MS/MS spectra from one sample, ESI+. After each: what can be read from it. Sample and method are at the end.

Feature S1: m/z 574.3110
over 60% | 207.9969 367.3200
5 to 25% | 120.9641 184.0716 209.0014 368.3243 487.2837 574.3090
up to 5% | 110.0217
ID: Tentatively the lipid LPS 20:1 (C26H50NO9P, [M+Na]+). Observed at 455 s.
Annotated peaks: 110.0217 = C3H5NNaO2+ | 207.9969 = C3H8NNaO6P+ | 367.3200 = C23H43O3+ | 487.2837 = C25H44O7P+ (loss of CH6NNaO2) | 574.3090 = C26H50NNaO9P+ precursor

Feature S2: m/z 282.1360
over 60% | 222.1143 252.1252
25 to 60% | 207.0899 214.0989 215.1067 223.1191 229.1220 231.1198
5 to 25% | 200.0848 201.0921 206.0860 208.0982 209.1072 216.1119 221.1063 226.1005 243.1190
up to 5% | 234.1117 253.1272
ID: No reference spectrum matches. No confident formula. Precursor loses CH2O to 252.1252, C2H4O2 to 222.1143. Observed at 502 s.

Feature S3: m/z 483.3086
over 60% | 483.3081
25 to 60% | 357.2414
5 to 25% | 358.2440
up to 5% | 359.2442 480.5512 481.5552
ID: C28H44NaO5+; most likely C28H44O5 as [M+Na]+. No structure assigned. Class: Prenol lipids. Observed at 517 s.
Structure candidates for C28H44O5 [M+Na]+, most likely first: Chaxine D, CC(C)C(C)CCC(C)C1CCC2C(=CC(=O)OC3(C)CCC(O)CC3=O)C(=O)CCC21C 0.41 | other 0.59

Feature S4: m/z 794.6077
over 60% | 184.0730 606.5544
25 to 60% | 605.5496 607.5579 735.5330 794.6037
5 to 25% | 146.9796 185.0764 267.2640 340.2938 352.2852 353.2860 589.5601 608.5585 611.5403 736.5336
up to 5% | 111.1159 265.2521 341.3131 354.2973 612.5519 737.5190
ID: Ion formula probably C44H86NNaO7P+. Observed at 544 s.
Annotated peaks: 111.1159 = C8H15+ | 265.2521 = C18H33O+ | 352.2852 = C21H38NO3+ | 354.2973 = C19H41NNaO3+ | 611.5403 = C41H71O3+ | 735.5330 = C41H77NaO7P+ (loss of C3H9N) | 794.6037 = C44H86NNaO7P+ precursor

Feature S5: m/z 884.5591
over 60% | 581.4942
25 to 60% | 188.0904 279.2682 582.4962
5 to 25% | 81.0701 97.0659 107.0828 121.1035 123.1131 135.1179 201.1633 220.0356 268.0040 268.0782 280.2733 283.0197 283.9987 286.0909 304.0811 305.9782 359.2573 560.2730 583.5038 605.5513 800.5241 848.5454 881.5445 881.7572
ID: C47H83NO12P+; most likely C47H82NO12P as [M+H]+. No structure assigned. Observed at 618 s.
Annotated peaks: 81.0701 = C6H9+ | 201.1633 = C15H21+ | 220.0356 = C7H11NO5P+ | 279.2682 = C19H35O+ | 283.0197 = C8H12O9P+ | 286.0909 = C12H16NO7+ | 304.0811 = C15H14NO6+ | 359.2573 = C23H35O3+ | 560.2730 = C27H45O10P+• | 581.4942 = C39H65O3+ | 605.5513 = C39H73O4+ | 800.5241 = C46H75NO8P+ (loss of CH8O4) | 848.5454 = C47H79NO10P+ (loss of 2 H2O)
Structure candidates for C47H82NO12P [M+H]+, most likely first: CCC=CCC=CCC=CCC=CCC=CCCCC(=O)OC(COC=CCCCCCCCCCCCCCC)COP(=O)(O)OCCNCC1(O)OCC(O)C(O)C1O (in silico) 0.17 | other 0.83

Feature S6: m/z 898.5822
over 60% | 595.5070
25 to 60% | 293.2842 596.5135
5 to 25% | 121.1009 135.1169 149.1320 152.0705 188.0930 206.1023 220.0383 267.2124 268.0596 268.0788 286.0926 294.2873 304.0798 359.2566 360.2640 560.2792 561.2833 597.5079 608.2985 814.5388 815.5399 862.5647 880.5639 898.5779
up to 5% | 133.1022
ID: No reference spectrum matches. No confident formula. Low-mass fragments fit 152.0705 C8H10NO2+, 149.1320 C11H17+, 135.1169 C10H15+, 121.1009 C9H13+. Observed at 632 s.

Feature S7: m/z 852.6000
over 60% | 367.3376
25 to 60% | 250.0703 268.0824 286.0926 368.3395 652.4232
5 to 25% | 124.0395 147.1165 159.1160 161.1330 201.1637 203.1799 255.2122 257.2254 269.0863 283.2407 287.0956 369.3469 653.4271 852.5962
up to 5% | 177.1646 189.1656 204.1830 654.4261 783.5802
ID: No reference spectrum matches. No confident formula. Low-mass fragments fit 161.1330 C12H17+, 159.1160 C12H15+, 147.1165 C11H15+, 124.0395 C6H6NO2+. Observed at 666 s.

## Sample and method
Source given for the study: food metagenome
MS platform: maXis
Method: dilution 5x
Material: red worms
Title: GFOP - subsets - Qemistree
